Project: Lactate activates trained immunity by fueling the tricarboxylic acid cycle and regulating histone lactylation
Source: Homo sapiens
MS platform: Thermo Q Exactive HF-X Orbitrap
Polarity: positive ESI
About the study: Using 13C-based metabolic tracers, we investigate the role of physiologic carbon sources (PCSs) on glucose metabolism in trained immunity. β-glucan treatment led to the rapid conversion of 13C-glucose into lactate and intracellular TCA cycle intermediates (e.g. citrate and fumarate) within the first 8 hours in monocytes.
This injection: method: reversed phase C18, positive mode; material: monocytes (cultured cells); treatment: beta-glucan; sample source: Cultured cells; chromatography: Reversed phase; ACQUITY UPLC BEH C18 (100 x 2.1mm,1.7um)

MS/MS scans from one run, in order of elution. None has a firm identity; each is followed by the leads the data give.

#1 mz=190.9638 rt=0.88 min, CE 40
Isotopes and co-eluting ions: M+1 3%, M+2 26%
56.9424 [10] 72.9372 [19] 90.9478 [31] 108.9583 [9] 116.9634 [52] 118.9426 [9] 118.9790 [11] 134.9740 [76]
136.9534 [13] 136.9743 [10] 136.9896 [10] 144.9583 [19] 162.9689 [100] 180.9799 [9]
Reads as inorganic or metal-containing ion.

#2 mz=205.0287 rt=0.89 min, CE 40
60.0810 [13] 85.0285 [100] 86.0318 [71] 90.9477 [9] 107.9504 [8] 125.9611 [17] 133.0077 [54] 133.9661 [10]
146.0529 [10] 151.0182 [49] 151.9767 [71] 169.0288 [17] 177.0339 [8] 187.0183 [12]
Small ions: 85.0285 C4H5O2+. Often a marker: 85.0285 (the acylcarnitine marker); isomers are possible. No formula scored well. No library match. The spectrum may be mixed.

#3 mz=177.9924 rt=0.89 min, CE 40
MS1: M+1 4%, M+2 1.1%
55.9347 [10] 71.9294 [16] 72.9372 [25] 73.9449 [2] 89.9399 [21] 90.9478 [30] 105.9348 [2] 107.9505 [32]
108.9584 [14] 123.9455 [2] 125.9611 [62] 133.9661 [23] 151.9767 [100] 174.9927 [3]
Reads as inorganic or metal-containing ion.
